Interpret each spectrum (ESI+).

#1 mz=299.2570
57.0704 | 540 [C4H9+]
69.0702 | 471 [C5H9+]
71.0858 | 387 [C5H11+]
81.0700 | 541 [C6H9+]
83.0857 | 415 [C6H11+]
85.1013 | 383 [C6H13+]
95.0855 | 625 [C7H11+]
97.1012 | 383 [C7H13+]
109.1012 | 372 [C8H13+]
257.2666 | 999
Interpretation: The ion is C18H35O3+. Retention time: 5.6 min.
Structure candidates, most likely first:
FA 18:1+1O, CCCCCCCCC1OC1CCCCCCCC(=O)O as [M+H]+: 0.11
6,7-dihydroxyoctadecanoic acid, CCCCCCCCCCCC(O)C(O)CCCCC(=O)O as [M+H-H2O]+: 0.04
2,12-dihydroxyoctadecanoic acid, CCCCCCC(O)CCCCCCCCCC(O)C(=O)O as [M+H-H2O]+: 0.04
other: 0.81

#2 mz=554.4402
57.0704 | 590 [C4H9+]
71.0858 | 535 [C5H11+]
73.0287 | 762 [C3H5O2+]
81.0701 | 903 [C6H9+]
89.0598 | 784
93.0700 | 505 [C7H9+]
95.0856 | 999 [C7H11+]
109.1012 | 545 [C8H13+]
121.1012 | 537
133.0861 | 500
Interpretation: C32H60NO6+; most likely C32H56O6 as [M+NH4]+. No structure assigned. Retention time: 5.7 min.

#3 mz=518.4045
57.0704 | 166 [C4H9+]
83.0857 | 163 [C6H11+]
95.0855 | 185 [C7H11+]
97.1012 | 344 [C7H13+]
125.0961 | 507 [C8H13O+]
189.1122 | 464 [C9H17O4+]
227.1279 | 999 [C12H19O4+]
245.1383 | 603 [C12H21O5+]
313.2731 | 708 [C19H37O3+]
483.3677 | 596 [C28H51O6+ loss of H2O + NH3]
Interpretation: Tentative composition C28H56NO7+. Retention time: 5.8 min.

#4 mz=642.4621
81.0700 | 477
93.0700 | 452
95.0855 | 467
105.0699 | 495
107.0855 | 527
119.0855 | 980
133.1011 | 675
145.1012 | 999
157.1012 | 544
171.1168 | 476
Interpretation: Low-mass fragments fit 171.1168 C13H15+, 157.1012 C12H13+, 145.1012 C11H13+, 119.0855 C9H11+, 107.0855 C8H11+, 105.0699 C8H9+, 95.0855 C7H11+, 93.0700 C7H9+, 81.0700 C6H9+. No confident formula. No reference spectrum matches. Retention time: 5.8 min.

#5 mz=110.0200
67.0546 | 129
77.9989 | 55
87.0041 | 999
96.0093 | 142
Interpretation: Reads as magnesium adduct ion (MgC2H4N3O+). This scan alone may not settle the call. Retention time: 5.6 min.

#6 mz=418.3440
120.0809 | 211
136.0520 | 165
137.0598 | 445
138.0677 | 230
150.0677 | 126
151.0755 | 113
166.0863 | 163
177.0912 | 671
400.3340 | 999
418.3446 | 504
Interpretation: Mass differences fit H2O to 400.3340. Candidate ion formulas, none certain: C25H44N3O2+ (score 0.72, explains 96%). Top candidate: [M+H]+ of C25H43N3O2. Assuming C25H44N3O2+: fragment formulas: 400.3340 C25H42N3O+, 177.0912 C11H13O2+, 166.0863 C9H12NO2+, 151.0755 C9H11O2+, 137.0598 C8H9O2+, 120.0809 C8H10N+. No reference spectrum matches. Retention time: 5.8 min.

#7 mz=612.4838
81.0700 | 423 [C6H9+]
95.0855 | 453 [C7H11+]
133.1011 | 402
147.1167 | 342 [C11H15+]
175.1117 | 700 [C12H15O+]
203.1066 | 665 [C13H15O2+]
221.1172 | 999 [C13H17O3+]
239.2368 | 511 [C16H31O+]
267.2315 | 354 [C17H31O2+]
541.4243 | 364 [C35H57O4+ loss of H9NO3]
Interpretation: C35H66NO7+; most likely C35H62O7 as [M+NH4]+. No structure assigned. Retention time: 5.6 min.
Structure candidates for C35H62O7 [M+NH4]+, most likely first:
mosin B, CCCCCCCCCCCCC(O)C1CCC(C(O)CCCCCC(=O)CCCCC(O)CC2=CC(C)OC2=O)O1: 0.10
muricin F, CCCCC(O)C(O)CC=CCCC(O)C1CCC(CCCCCCCCCCCCC(O)CC2=CC(C)OC2=O)O1: 0.08
Annonacinone, CCCCCCCCCCCCC(O)C1CCC(C(O)CCCCC(=O)CCCCCC(O)CC2=CC(C)OC2=O)O1: 0.05
Molvizarin, CCCCCCCCCCC(O)C1CCC(C2CCC(C(O)CCCCCCCCC(O)CC3=CC(C)OC3=O)O2)O1: 0.05
isoannonacinone, CCCCCCCCCCCCC(O)C1CCC(C(O)CCCCC(=O)CCCCCC2CC(CC(C)=O)C(=O)O2)O1: 0.04
other: 0.68

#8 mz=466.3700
57.0704 | 441 [C4H9+]
71.0858 | 433 [C5H11+]
73.0287 | 656 [C3H5O2+]
81.0700 | 289 [C6H9+]
85.1013 | 256 [C6H13+]
89.0597 | 999
133.0859 | 725
155.0104 | 318
183.0417 | 650
239.1488 | 700 [C10H23O6+]
Interpretation: C24H52NO7+; most likely C24H48O7 as [M+NH4]+. No structure assigned. Retention time: 5.7 min.

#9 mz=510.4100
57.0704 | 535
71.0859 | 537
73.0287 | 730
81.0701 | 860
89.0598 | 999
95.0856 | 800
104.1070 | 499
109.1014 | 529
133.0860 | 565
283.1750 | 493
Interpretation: Low-mass fragments fit 109.1014 C8H13+, 104.1070 C5H14NO+, 95.0856 C7H11+, 89.0598 C4H9O2+, 81.0701 C6H9+, 73.0287 C3H5O2+, 71.0859 C5H11+, 57.0704 C4H9+. Possible markers: 104.1070 (choline), 89.0598 (polyethylene glycol unit). No confident formula. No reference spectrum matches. Retention time: 5.7 min.

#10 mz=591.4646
67.0546 | 334 [C5H7+]
81.0701 | 526 [C6H9+]
83.0857 | 199 [C6H11+]
93.0700 | 207 [C7H9+]
95.0856 | 530 [C7H11+]
97.1013 | 223 [C7H13+]
107.0856 | 204 [C8H11+]
109.1013 | 251 [C8H13+]
299.1388 | 198
301.1541 | 999
Interpretation: C36H63O6+; most likely C36H62O6 as [M+H]+. No structure assigned. Retention time: 5.8 min.
Structure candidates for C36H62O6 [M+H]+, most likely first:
CCCCCC1OC1CC=CCCCCCCC(C(=O)O)C(CCCCCCC=CCC1OC1CCCCC)C(=O)O: 0.16
other: 0.84

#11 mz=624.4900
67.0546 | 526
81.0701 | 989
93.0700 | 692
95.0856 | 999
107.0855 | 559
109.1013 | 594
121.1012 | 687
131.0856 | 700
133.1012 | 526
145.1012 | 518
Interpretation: Low-mass fragments fit 145.1012 C11H13+, 131.0856 C10H11+, 109.1013 C8H13+, 107.0855 C8H11+, 95.0856 C7H11+, 93.0700 C7H9+, 81.0701 C6H9+, 67.0546 C5H7+. No confident formula. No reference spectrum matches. Retention time: 5.7 min.

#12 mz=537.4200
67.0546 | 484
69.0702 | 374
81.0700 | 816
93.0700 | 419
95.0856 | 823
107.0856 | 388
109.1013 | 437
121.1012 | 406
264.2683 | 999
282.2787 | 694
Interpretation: Low-mass fragments fit 109.1013 C8H13+, 107.0856 C8H11+, 95.0856 C7H11+, 93.0700 C7H9+, 81.0700 C6H9+, 69.0702 C5H9+, 67.0546 C5H7+. No confident formula. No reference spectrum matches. Retention time: 5.8 min.

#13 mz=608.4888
67.0546 | 590 [C5H7+]
69.0702 | 415 [C5H9+]
81.0701 | 987 [C6H9+]
83.0857 | 404 [C6H11+]
93.0700 | 422 [C7H9+]
95.0856 | 999 [C7H11+]
97.1013 | 393 [C7H13+]
109.1013 | 624 [C8H13+]
121.1013 | 433
279.2316 | 463 [C18H31O2+]
Interpretation: Tentative composition C36H66NO6+. Another ion of the same compound would help confirm this. Retention time: 5.8 min.

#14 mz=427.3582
69.0702 | 291 [C5H9+]
81.0701 | 74 [C6H9+]
83.0857 | 129 [C6H11+]
97.1012 | 73 [C7H13+]
149.0962 | 84 [C10H13O+]
163.1118 | 71 [C11H15O+]
165.0911 | 999 [C10H13O2+]
177.0910 | 71 [C11H13O2+]
191.1066 | 124 [C12H15O2+]
205.1224 | 114 [C13H17O2+]
Interpretation: Tentatively CC(C)=CCCC(C)=CCCC(C)CCCC1(C)CCc2c(C)c(O)c(C)c(C)c2O1 or a related isomer (C29H46O2, [M+H]+). Class: Prenol lipids. Retention time: 5.7 min.
Structure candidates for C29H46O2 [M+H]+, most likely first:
CC(C)=CCCC(C)=CCCC(C)CCCC1(C)CCc2c(C)c(O)c(C)c(C)c2O1: 0.48
other: 0.52

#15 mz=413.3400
69.0702 | 137 [C5H9+]
95.0856 | 131 [C7H11+]
109.1012 | 126 [C8H13+]
150.0675 | 124 [C9H10O2+•]
151.0754 | 999 [C9H11O2+]
165.0910 | 123 [C10H13O2+]
191.1066 | 320 [C12H15O2+]
205.1225 | 127 [C13H17O2+]
395.3315 | 132 [C28H43O+ loss of H2O]
413.3431 | 218 [C28H45O2+ precursor]
Interpretation: Tentatively CC(C)=CCCC(C)CCCC(C)=CCCC1(C)CCc2cc(O)c(C)c(C)c2O1 or a related isomer (C28H44O2, [M+H]+). Class: Prenol lipids. Retention time: 5.8 min.
Structure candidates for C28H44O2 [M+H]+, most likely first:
CC(C)=CCCC(C)CCCC(C)=CCCC1(C)CCc2cc(O)c(C)c(C)c2O1: 0.29
CC(=CCCC1(C)CCc2c(C)c(O)cc(C)c2O1)CCC=C(C)CCCC(C)C: 0.20
C=CC(C(C)CCC=C(C)CCCC(C)C)C1(C)CCc2c(C)c(O)cc(C)c2O1: 0.03
other: 0.48

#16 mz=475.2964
57.0704 | 278 [C4H9+]
81.0701 | 293 [C6H9+]
95.0856 | 273 [C7H11+]
107.0855 | 181 [C8H11+]
109.1013 | 222 [C8H13+]
165.0910 | 174
251.0466 | 779 [C12H12O4P+]
307.1087 | 672 [C16H20O4P+]
363.1722 | 999 [C20H28O4P+]
419.2351 | 168 [C24H36O4P+ loss of C4H8]
Interpretation: Tentatively bis(2,4-ditert-butylphenyl) hydrogen phosphate, CC(C)(C)c1ccc(OP(=O)(O)Oc2ccc(C(C)(C)C)cc2C(C)(C)C)c(C(C)(C)C)c1 (C28H43O4P, [M+H]+). Class: Organic phosphoric acids and derivatives. This scan alone may not settle the call. Retention time: 5.7 min.
Structure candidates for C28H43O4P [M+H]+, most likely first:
bis(2,4-ditert-butylphenyl) hydrogen phosphate, CC(C)(C)c1ccc(OP(=O)(O)Oc2ccc(C(C)(C)C)cc2C(C)(C)C)c(C(C)(C)C)c1: 0.52
other: 0.48

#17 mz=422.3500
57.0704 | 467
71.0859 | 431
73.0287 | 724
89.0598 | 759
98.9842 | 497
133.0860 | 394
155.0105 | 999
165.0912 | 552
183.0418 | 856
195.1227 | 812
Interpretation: Low-mass fragments fit 89.0598 C4H9O2+, 73.0287 C3H5O2+, 71.0859 C5H11+, 57.0704 C4H9+. Possible markers: 89.0598 (polyethylene glycol unit). No confident formula. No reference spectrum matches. Retention time: 5.7 min.

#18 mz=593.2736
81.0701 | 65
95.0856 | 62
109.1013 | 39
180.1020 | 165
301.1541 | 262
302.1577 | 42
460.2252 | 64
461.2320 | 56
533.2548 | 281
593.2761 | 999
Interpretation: Mass differences fit C2H4O2 to 533.2548, C5H8O4 to 461.2320. Low-mass fragments fit 109.1013 C8H13+, 95.0856 C7H11+, 81.0701 C6H9+. No confident formula. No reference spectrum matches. Retention time: 5.7 min.

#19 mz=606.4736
67.0546 | 617 [C5H7+]
81.0701 | 999 [C6H9+]
93.0700 | 204 [C7H9+]
95.0856 | 975 [C7H11+]
107.0855 | 204 [C8H11+]
109.1012 | 437 [C8H13+]
121.1012 | 204
123.1168 | 265 [C9H15+]
137.1324 | 235 [C10H17+]
279.2316 | 512 [C18H31O2+]
Interpretation: A weak lead: FA 18:3;O, C18H30O3, [2M+NH4]+. Another ion of the same compound would help confirm this. Retention time: 5.6 min.

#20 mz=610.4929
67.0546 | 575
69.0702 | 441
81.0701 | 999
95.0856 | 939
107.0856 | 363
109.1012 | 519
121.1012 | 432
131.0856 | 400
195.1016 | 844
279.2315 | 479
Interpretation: Low-mass fragments fit 131.0856 C10H11+, 109.1012 C8H13+, 107.0856 C8H11+, 95.0856 C7H11+, 81.0701 C6H9+, 69.0702 C5H9+, 67.0546 C5H7+. No confident formula. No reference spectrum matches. Retention time: 5.7 min.

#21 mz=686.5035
57.0704 | 295 [C4H9+]
71.0858 | 316 [C5H11+]
73.0287 | 183 [C3H5O2+]
85.1013 | 208 [C6H13+]
87.0441 | 147 [C4H7O2+]
89.0598 | 569 [C4H9O2+]
103.0390 | 999 [C4H7O3+]
103.0754 | 100 [C5H11O2+]
133.0859 | 225
147.0653 | 106 [C6H11O4+]
Interpretation: Tentatively CCCCCCCCCCCCCCOCCOCCOCCOCCOCCOCCOCCOCCOCCOCC(=O)O or a related isomer (C34H68O12, [M+NH4]+). Class: Carboxylic acids and derivatives. Retention time: 5.7 min.
Structure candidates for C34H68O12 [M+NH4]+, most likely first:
CCCCCCCCCCCCCCOCCOCCOCCOCCOCCOCCOCCOCCOCCOCC(=O)O: 0.62
other: 0.38

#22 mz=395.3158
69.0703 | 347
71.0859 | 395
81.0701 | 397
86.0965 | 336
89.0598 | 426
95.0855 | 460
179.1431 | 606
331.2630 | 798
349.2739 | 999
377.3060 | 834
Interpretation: Mass differences fit H2O to 377.3060, C2H6O to 349.2739. Low-mass fragments fit 95.0855 C7H11+, 89.0598 C4H9O2+, 86.0965 C5H12N+, 81.0701 C6H9+, 71.0859 C5H11+, 69.0703 C5H9+. Possible markers: 89.0598 (polyethylene glycol unit), 86.0965 (leucine or isoleucine immonium). No confident formula. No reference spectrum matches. Retention time: 5.6 min.

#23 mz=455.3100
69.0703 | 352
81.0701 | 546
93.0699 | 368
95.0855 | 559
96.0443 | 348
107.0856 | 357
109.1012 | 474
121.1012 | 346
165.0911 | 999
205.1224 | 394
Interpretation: Low-mass fragments fit 109.1012 C8H13+, 107.0856 C8H11+, 95.0855 C7H11+, 93.0699 C7H9+, 81.0701 C6H9+, 69.0703 C5H9+. Candidate ion formulas, none certain: C24H43N2O6+ (score 0.18, explains 100%). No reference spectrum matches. Retention time: 5.7 min.

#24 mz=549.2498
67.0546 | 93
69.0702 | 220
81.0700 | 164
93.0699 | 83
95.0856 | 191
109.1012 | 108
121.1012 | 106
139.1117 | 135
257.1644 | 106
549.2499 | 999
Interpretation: Low-mass fragments fit 109.1012 C8H13+, 95.0856 C7H11+, 93.0699 C7H9+, 81.0700 C6H9+, 69.0702 C5H9+, 67.0546 C5H7+. Candidate ion formulas, none certain: C20H41N2O15+ (score 0.20, explains 95%). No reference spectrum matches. Retention time: 5.7 min.

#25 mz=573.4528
67.0546 | 647 [C5H7+]
81.0701 | 981 [C6H9+]
83.0857 | 266 [C6H11+]
93.0700 | 278 [C7H9+]
95.0856 | 999 [C7H11+]
97.1013 | 300 [C7H13+]
107.0856 | 294 [C8H11+]
109.1013 | 452 [C8H13+]
121.1013 | 269
279.2317 | 403
Interpretation: Tentative composition C34H62NaO5+. The call may need more than this one scan. Retention time: 5.8 min.

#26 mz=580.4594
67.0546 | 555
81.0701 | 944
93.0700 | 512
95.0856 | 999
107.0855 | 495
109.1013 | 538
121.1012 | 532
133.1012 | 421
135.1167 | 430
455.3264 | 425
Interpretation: Low-mass fragments fit 109.1013 C8H13+, 107.0855 C8H11+, 95.0856 C7H11+, 93.0700 C7H9+, 81.0701 C6H9+, 67.0546 C5H7+. Candidate ion formulas, none certain: C34H62NO6+ (score 0.26, explains 100%). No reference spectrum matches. Retention time: 5.6 min.

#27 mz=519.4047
67.0546 | 654 [C5H7+]
69.0702 | 543 [C5H9+]
71.0858 | 338 [C5H11+]
81.0700 | 999 [C6H9+]
93.0699 | 487 [C7H9+]
95.0855 | 960 [C7H11+]
107.0855 | 394 [C8H11+]
109.1012 | 521 [C8H13+]
119.0855 | 334 [C9H11+]
121.1011 | 515
Interpretation: Tentative composition C32H55O5+. This scan alone may not settle the call. Retention time: 5.6 min.

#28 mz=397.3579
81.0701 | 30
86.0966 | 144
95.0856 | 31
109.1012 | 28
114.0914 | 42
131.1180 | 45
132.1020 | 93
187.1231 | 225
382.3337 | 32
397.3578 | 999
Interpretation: Low-mass fragments fit 109.1012 C8H13+, 95.0856 C7H11+, 86.0966 C5H12N+, 81.0701 C6H9+. Possible markers: 86.0966 (leucine or isoleucine immonium). No confident formula. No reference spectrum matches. Retention time: 5.7 min.

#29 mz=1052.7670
57.0704 | 223 [C4H9+]
71.0858 | 235 [C5H11+]
73.0650 | 121 [C4H9O+]
85.1013 | 166 [C6H13+]
87.0441 | 215 [C4H7O2+]
89.0597 | 999 [C4H9O2+]
97.1013 | 68 [C7H13+]
117.0910 | 107 [C6H13O2+]
133.0859 | 464
177.1122 | 148 [C8H17O4+]
Interpretation: Tentatively CCCCCCCCCCCCCCCCOCCOCCOCCOCCOCCOCCOCCOCCOCCOCCOCCOCCOCCOCCOCCOCCOCCOCCO or a related isomer (C52H106O19, [M+NH4]+). Class: Organooxygen compounds. Retention time: 5.9 min.
Structure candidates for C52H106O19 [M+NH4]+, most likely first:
CCCCCCCCCCCCCCCCOCCOCCOCCOCCOCCOCCOCCOCCOCCOCCOCCOCCOCCOCCOCCOCCOCCOCCO: 0.66
other: 0.34

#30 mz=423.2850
57.0704 | 132 [C4H9+]
69.0702 | 113 [C5H9+]
71.0859 | 114 [C5H11+]
81.0701 | 93 [C6H9+]
83.0857 | 127 [C6H11+]
95.0856 | 88 [C7H11+]
97.1013 | 121 [C7H13+]
98.9842 | 469 [H4O4P+]
155.0105 | 999 [C3H8O5P+]
183.0418 | 790 [C5H12O5P+]
Interpretation: Probably LPA O-18:1, C21H43O6P, as [M+H]+. Retention time: 5.8 min.

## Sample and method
Source: Homo sapiens
MS platform: Q Exactive
Sample metadata: extract: ethanol-water (9:1); method: C18 positive ESI, Q Exactive; clinical group: healthy; material: feces
Dataset: Amerindians UrbanizationGradient
Keywords: feces, urine, skin, urban
